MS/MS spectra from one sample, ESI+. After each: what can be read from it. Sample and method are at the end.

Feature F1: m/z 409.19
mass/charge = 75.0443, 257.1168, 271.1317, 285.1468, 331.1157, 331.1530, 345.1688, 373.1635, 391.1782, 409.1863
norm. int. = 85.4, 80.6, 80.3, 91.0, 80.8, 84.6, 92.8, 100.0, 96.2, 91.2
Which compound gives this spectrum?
Likely calcium adduct ion: CaC17H36NO5Cl+. A better scan would help confirm this. Confidence 0.79. Retention 6.1 min.

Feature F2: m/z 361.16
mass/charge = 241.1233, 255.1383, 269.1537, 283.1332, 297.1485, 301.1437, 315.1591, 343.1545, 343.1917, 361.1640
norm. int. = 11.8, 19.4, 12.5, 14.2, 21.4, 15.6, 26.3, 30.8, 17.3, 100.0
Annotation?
No confident formula. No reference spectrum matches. Retention 7.2 min.

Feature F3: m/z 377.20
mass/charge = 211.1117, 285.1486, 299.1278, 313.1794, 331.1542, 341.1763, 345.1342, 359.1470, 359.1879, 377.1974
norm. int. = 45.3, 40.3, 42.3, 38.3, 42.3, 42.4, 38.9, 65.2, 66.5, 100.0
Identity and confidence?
Likely calcium adduct ion: CaC17H36NO3Cl+. Confidence 0.52. Retention 7.2 min.

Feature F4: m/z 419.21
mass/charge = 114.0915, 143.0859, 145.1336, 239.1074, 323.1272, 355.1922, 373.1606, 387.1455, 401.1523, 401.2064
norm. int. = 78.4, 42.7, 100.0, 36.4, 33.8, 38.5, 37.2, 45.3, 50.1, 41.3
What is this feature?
Fragments with one fitting formula: 145.1336 C7H17N2O+, 143.0859 C11H11+, 114.0915 C6H12NO+. No confident formula. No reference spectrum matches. Retention 7.0 min.

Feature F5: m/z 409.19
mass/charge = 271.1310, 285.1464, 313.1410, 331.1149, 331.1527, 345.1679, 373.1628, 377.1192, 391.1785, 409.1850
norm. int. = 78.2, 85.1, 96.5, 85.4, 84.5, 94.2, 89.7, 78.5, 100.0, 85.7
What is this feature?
Likely calcium adduct ion: CaC17H36NO5Cl+. A better scan would help confirm this. Confidence 0.79. Retention 6.5 min.

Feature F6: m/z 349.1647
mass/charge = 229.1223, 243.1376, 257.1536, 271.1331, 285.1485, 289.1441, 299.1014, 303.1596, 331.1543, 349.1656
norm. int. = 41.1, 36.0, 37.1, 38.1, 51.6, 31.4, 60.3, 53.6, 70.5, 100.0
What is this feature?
No confident formula. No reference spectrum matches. Retention 6.4 min.

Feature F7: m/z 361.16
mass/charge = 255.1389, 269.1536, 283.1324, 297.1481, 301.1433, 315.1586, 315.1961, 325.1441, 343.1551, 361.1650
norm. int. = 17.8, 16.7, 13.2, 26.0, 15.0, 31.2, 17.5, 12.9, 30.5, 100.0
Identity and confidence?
No confident formula. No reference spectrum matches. Retention 6.2 min.

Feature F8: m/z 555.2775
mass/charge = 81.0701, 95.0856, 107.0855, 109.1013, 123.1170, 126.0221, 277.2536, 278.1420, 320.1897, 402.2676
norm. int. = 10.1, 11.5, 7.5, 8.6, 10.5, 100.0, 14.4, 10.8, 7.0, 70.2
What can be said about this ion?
Fragments with one fitting formula: 123.1170 C9H15+, 109.1013 C8H13+, 107.0855 C8H11+, 95.0856 C7H11+, 81.0701 C6H9+. No confident formula. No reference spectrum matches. Retention 7.4 min.

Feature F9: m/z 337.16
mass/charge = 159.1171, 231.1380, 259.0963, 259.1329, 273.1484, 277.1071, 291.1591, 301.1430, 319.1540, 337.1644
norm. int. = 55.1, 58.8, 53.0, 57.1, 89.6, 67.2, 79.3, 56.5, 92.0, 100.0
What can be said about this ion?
Likely calcium adduct ion: CaC13H31NO4S+. Confidence 0.70. Retention 6.6 min.

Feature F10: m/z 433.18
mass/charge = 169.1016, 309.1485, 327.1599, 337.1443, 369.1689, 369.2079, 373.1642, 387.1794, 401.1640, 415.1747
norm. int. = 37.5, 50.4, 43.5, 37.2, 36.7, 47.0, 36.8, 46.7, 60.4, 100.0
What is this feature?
Fragments with one fitting formula: 169.1016 C13H13+. No confident formula. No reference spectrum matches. Retention 6.8 min.

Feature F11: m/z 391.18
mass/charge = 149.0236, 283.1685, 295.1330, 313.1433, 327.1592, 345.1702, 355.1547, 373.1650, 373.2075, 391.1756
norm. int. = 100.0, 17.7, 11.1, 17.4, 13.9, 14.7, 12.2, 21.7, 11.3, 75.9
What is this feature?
No confident formula. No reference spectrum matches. Retention 6.6 min.

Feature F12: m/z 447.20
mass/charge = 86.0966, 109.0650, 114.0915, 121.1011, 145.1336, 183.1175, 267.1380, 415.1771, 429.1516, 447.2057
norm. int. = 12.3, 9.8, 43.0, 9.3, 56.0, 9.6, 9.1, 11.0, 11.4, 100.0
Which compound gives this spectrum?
Fragments with one fitting formula: 145.1336 C7H17N2O+, 121.1011 C9H13+, 114.0915 C6H12NO+, 109.0650 C7H9O+, 86.0966 C5H12N+. No confident formula. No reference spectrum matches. Retention 7.3 min.

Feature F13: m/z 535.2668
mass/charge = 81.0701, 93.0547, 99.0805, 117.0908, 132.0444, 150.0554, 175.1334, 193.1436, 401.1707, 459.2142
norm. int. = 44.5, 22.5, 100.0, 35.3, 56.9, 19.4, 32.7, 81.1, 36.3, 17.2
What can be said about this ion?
Fragments with one fitting formula: 117.0908 C6H13O2+, 99.0805 C6H11O+, 93.0547 C3H9O3+, 81.0701 C6H9+. No confident formula. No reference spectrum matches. Retention 7.3 min.

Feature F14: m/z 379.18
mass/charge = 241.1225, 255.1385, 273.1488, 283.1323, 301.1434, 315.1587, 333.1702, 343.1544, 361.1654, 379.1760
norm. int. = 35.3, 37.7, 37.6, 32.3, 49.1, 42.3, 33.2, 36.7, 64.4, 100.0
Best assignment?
Likely calcium adduct ion: CaC16H34NO4Cl+. Confidence 0.53. Retention 7.0 min.

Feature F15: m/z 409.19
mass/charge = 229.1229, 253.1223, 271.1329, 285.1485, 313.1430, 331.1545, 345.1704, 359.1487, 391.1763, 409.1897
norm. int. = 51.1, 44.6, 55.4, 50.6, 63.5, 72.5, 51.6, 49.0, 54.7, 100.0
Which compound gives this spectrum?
Likely calcium adduct ion: CaC17H36NO5Cl+. Confidence 0.80. Retention 7.1 min.

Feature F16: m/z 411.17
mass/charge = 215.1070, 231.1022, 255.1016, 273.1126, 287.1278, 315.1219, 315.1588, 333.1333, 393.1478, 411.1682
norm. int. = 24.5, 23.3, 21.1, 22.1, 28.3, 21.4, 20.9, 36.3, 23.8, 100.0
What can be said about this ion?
Likely calcium adduct ion: CaC16H34NO6Cl+. Confidence 0.74. Retention 6.6 min.

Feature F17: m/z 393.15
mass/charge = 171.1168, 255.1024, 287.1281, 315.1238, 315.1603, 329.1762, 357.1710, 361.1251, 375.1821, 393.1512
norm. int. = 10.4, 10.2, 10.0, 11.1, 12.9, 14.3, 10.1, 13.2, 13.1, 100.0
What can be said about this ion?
Likely calcium adduct ion: CaC15H31NO6S+. Confidence 0.69. Retention 7.2 min.

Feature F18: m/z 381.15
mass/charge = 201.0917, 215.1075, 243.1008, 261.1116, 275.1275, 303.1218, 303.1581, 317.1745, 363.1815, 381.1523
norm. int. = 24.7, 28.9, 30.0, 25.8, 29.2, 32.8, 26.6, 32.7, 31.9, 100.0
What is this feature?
Likely calcium adduct ion: CaC14H31NO6S+. Confidence 0.60. Retention 6.7 min.

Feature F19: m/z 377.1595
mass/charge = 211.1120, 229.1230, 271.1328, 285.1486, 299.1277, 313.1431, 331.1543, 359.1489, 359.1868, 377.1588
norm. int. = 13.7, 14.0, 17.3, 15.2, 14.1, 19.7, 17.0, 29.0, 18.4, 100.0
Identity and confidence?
No confident formula. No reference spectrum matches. Retention 6.5 min.

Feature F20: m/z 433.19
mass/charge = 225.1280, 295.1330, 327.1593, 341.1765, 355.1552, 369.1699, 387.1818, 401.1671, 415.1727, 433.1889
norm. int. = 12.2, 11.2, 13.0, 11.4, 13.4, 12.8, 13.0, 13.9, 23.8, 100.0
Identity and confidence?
No confident formula. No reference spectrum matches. Retention 6.7 min.

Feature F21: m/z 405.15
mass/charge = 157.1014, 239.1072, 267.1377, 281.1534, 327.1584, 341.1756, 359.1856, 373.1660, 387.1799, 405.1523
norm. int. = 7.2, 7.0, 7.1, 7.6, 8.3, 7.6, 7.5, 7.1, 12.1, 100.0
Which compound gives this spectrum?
No confident formula. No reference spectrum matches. Retention 7.4 min.

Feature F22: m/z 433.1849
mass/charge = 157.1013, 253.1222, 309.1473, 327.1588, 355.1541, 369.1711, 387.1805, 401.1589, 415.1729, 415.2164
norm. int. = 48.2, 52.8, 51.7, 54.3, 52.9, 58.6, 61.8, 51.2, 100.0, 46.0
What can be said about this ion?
No confident formula. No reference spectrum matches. Retention 6.9 min.

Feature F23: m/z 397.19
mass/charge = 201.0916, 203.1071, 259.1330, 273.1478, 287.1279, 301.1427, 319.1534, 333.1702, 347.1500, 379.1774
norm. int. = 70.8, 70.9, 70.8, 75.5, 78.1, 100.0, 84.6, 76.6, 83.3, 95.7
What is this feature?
Likely calcium adduct ion: CaC16H36NO5Cl+. Confidence 0.61. Retention 6.7 min.

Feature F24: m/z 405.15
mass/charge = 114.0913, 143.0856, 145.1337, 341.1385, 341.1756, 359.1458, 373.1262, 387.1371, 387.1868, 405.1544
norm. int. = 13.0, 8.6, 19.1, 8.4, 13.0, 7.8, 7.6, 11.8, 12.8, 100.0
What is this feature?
Fragments with one fitting formula: 145.1337 C7H17N2O+, 143.0856 C11H11+, 114.0913 C6H12NO+. No confident formula. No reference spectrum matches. Retention 6.1 min.

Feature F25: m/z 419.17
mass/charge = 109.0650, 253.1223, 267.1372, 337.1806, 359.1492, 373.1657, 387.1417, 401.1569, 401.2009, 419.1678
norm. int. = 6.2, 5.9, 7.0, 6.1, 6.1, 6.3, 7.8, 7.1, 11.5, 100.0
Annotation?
Fragments with one fitting formula: 109.0650 C7H9O+. No confident formula. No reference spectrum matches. Retention 7.3 min.

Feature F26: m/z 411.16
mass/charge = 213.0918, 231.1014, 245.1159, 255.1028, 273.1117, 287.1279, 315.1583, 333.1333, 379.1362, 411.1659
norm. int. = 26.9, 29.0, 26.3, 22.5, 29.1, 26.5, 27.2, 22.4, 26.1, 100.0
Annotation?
Likely calcium adduct ion: CaC15H33NO7S+. A better scan would help confirm this. Confidence 0.71. Retention 7.0 min.

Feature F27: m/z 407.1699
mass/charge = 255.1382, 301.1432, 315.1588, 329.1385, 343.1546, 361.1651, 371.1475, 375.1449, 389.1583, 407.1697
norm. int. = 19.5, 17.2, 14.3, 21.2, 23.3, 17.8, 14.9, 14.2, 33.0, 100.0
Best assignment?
No confident formula. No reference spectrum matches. Retention 6.2 min.

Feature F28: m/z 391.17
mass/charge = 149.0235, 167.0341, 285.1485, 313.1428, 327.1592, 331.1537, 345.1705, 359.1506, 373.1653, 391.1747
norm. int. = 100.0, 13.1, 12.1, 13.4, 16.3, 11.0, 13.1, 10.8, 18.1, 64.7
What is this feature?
No confident formula. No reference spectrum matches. Retention 6.9 min.

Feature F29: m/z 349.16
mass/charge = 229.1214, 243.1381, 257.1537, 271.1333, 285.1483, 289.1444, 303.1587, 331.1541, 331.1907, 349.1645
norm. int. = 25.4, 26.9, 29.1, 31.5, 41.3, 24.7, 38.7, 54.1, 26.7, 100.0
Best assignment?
Likely calcium adduct ion: CaC14H31NO4S+. Confidence 0.60. Retention 7.1 min.

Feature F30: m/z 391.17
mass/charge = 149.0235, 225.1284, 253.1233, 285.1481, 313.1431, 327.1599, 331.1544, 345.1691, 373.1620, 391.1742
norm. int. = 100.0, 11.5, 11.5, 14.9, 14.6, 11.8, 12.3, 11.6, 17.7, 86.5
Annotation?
No confident formula. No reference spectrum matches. Retention 7.4 min.

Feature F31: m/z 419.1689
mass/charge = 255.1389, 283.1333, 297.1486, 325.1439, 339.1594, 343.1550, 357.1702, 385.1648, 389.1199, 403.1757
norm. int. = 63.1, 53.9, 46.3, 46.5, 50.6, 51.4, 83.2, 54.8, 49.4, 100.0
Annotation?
Likely calcium adduct ion: CaC16H31N2O8+. Confidence 0.70. Retention 6.5 min.

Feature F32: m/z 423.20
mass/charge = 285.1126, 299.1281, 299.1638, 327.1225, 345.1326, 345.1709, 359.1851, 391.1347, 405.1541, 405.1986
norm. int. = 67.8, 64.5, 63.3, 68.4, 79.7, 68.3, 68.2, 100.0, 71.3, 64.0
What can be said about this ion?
Likely calcium adduct ion: CaC16H35N2O8+. Confidence 0.58. Retention 6.8 min.

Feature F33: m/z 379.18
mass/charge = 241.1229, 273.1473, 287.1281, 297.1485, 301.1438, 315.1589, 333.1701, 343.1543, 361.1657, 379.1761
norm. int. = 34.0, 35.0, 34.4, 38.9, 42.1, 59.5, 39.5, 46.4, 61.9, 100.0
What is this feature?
Likely calcium adduct ion: CaC16H34NO4Cl+. Confidence 0.53. Retention 6.2 min.

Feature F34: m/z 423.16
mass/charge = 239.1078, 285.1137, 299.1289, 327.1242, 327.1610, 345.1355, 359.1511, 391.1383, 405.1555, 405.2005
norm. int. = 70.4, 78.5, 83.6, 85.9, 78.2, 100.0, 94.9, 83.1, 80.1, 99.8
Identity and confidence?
Likely calcium adduct ion: CaC16H33NO7S+. Confidence 0.82. Retention 6.2 min.

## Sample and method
Source given for the study: environmental samples
MS platform: Q Exactive
Sample metadata: material: seawater dissolved organic matter; extract: PPL solid-phase extraction, methanol elution; method: C18 reverse phase, positive ESI, Q Exactive
Study: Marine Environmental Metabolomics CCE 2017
